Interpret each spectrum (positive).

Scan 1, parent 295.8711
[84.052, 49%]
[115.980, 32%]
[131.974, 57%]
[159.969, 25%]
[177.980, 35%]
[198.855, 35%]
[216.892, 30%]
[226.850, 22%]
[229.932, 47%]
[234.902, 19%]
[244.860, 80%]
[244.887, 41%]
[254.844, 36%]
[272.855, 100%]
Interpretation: Reads as inorganic or metal-containing ion. It comes off at 1.5 min.

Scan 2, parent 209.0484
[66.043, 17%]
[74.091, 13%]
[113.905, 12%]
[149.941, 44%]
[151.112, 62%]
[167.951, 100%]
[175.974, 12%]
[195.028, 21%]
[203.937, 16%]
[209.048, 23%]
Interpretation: Reads as inorganic or metal-containing ion. This scan alone may not settle the call. It comes off at 1.5 min.

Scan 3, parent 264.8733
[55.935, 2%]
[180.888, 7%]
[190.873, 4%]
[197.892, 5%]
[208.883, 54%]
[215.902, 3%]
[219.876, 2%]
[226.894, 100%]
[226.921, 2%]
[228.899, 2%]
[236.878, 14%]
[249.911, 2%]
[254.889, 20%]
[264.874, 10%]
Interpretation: Reads as inorganic or metal-containing ion. It comes off at 1.4 min.

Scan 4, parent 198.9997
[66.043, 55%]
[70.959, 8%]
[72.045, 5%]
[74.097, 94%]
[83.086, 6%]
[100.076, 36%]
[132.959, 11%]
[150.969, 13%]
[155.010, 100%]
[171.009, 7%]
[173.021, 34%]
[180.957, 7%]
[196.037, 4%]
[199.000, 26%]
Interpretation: Losses from the precursor: CO2 to 155.010. No formula scored well. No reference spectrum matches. It comes off at 1.4 min.

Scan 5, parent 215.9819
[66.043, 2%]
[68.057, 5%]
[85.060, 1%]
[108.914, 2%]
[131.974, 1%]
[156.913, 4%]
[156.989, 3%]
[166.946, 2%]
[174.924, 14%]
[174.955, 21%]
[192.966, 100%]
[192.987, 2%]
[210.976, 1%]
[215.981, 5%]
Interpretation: Reads as inorganic or metal-containing ion. It comes off at 1.5 min.

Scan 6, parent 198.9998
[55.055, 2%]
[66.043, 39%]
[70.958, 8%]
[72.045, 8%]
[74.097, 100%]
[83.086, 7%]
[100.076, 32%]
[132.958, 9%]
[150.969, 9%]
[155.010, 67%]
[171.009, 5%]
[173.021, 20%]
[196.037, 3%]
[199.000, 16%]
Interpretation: Losses from the precursor: CO2 to 155.010. No formula scored well. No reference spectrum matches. It comes off at 1.5 min.

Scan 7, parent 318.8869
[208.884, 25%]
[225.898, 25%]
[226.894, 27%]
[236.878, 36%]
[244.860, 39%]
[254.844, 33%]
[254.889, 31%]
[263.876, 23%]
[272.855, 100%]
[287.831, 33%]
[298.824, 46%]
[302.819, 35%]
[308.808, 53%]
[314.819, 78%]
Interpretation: Reads as inorganic or metal-containing ion. It comes off at 1.5 min.

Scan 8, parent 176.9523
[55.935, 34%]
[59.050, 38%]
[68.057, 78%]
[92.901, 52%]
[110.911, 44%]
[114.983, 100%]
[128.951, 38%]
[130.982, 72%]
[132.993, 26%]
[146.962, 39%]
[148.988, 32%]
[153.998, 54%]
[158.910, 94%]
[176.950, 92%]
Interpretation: Reads as inorganic or metal-containing ion. It comes off at 1.6 min.

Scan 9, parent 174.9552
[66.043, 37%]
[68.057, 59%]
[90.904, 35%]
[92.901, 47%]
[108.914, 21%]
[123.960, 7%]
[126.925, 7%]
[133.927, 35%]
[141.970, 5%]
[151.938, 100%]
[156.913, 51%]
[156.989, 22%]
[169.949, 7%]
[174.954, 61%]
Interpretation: Reads as inorganic or metal-containing ion. It comes off at 1.4 min.

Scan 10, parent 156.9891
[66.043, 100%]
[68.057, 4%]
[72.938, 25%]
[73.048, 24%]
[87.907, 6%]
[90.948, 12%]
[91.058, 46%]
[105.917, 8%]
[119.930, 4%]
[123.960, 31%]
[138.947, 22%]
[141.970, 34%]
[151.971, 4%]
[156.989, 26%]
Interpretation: Reads as inorganic or metal-containing ion. It comes off at 1.5 min.

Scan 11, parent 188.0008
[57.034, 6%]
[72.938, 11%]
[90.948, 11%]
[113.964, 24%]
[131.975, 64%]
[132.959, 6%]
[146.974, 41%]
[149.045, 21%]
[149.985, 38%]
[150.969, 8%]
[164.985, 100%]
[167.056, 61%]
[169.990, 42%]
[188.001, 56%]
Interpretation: Reads as siloxane background ion. It comes off at 1.5 min.

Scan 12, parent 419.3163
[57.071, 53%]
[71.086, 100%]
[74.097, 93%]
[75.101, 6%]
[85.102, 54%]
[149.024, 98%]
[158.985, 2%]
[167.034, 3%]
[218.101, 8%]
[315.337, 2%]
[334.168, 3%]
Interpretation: Fragments with one fitting formula: 149.024 C8H5O3+, 85.102 C6H13+, 74.097 C4H12N+, 71.086 C5H11+. No formula scored well. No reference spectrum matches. It comes off at 1.4 min.

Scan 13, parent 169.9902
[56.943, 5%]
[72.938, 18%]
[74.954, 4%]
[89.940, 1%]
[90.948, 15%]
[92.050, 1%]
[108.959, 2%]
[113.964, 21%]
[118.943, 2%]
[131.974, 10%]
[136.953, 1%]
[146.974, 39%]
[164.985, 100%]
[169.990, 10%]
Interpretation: Reads as inorganic or metal-containing ion. It comes off at 1.4 min.

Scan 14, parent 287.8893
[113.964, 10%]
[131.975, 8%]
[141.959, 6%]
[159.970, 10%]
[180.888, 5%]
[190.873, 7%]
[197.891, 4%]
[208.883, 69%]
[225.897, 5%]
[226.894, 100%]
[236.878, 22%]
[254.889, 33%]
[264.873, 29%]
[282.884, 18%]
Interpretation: Reads as inorganic or metal-containing ion. It comes off at 1.4 min.

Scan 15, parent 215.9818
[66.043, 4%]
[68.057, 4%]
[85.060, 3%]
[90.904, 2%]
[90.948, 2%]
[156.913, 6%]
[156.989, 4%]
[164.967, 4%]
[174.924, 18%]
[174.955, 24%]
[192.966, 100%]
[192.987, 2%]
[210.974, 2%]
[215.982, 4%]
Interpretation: Reads as inorganic or metal-containing ion. It comes off at 1.6 min.

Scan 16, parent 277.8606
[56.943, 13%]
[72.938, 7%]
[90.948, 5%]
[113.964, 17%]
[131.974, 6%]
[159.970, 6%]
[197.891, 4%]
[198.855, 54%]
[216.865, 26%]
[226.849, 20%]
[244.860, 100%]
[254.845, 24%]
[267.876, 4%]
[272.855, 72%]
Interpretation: Reads as inorganic or metal-containing ion. It comes off at 1.5 min.

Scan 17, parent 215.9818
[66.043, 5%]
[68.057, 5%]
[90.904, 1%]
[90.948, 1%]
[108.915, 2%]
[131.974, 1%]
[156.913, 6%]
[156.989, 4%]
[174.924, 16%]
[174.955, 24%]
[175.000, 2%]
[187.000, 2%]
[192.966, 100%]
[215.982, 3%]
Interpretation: Reads as inorganic or metal-containing ion. It comes off at 1.4 min.

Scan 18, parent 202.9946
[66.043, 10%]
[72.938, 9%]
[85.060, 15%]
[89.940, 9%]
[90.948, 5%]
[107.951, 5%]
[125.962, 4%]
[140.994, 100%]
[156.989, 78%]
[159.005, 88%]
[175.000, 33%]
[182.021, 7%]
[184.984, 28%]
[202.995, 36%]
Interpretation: Losses from the precursor: H2O to 184.984, CO to 175.000, CO2 to 159.005, CH2O2 to 156.989. No formula scored well. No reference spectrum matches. It comes off at 1.4 min.

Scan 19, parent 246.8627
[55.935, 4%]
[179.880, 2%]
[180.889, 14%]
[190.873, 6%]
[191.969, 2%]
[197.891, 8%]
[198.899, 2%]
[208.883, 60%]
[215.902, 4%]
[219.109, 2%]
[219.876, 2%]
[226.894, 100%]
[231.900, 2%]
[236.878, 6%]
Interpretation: Reads as inorganic or metal-containing ion. It comes off at 1.4 min.

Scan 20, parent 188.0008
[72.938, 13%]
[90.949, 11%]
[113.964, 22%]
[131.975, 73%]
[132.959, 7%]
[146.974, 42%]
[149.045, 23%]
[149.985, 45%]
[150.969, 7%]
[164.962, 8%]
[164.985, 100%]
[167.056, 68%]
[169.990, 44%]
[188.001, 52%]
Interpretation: Reads as siloxane background ion. It comes off at 1.4 min.

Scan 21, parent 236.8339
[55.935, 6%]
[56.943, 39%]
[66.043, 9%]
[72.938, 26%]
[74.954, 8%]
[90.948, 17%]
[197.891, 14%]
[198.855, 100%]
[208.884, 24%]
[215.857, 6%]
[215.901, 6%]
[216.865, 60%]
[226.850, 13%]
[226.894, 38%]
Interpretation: Reads as inorganic or metal-containing ion. It comes off at 1.6 min.

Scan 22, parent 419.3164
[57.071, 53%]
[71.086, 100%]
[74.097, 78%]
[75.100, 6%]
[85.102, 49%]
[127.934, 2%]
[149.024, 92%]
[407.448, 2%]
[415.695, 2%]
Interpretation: Fragments with one fitting formula: 149.024 C8H5O3+, 85.102 C6H13+, 74.097 C4H12N+, 71.086 C5H11+. No formula scored well. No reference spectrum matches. It comes off at 1.5 min.

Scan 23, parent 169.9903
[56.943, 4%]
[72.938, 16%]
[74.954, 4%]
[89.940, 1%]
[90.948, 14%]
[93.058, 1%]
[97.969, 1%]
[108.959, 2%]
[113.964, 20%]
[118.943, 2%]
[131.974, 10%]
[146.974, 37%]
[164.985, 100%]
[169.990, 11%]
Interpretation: Reads as inorganic or metal-containing ion. It comes off at 1.5 min.

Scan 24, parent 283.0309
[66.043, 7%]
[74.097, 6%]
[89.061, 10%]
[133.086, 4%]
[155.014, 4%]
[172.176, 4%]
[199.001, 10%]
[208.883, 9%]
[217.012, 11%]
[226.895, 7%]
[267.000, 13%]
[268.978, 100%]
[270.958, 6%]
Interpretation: Reads as inorganic or metal-containing ion. This scan alone may not settle the call. It comes off at 1.5 min.

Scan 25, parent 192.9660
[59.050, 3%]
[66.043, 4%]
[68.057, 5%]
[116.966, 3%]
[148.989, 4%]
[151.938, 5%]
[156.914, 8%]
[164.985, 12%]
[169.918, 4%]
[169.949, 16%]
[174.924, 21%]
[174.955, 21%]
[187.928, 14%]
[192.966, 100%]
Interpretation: Reads as inorganic or metal-containing ion. It comes off at 1.5 min.

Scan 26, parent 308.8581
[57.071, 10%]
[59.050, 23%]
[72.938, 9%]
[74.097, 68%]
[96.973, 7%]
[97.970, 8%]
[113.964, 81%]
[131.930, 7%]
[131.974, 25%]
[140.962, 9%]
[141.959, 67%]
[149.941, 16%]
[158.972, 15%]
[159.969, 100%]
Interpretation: Reads as inorganic or metal-containing ion. It comes off at 1.4 min.

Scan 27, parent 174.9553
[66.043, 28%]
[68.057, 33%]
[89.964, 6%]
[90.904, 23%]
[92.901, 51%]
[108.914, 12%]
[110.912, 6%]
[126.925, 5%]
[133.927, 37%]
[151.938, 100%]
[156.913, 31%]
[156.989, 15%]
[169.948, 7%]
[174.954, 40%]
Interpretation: Reads as inorganic or metal-containing ion. It comes off at 1.5 min.

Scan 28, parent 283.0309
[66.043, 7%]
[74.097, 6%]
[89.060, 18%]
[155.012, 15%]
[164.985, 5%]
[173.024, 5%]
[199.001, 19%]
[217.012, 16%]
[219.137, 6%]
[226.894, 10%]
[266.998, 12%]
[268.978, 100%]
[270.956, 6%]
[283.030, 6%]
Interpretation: Reads as inorganic or metal-containing ion. This scan alone may not settle the call. It comes off at 1.4 min.

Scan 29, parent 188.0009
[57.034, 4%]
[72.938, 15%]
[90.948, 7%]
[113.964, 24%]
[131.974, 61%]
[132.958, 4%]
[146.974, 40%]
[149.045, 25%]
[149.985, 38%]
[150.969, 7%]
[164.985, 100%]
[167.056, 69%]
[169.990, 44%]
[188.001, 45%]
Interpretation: Reads as siloxane background ion. It comes off at 1.6 min.

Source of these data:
MS platform: Q Exactive HF
Run type: standard
Study: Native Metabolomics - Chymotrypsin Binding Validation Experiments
Keywords: Native Metabolomics, Protease Binder, Protein-Metabolite Interaction
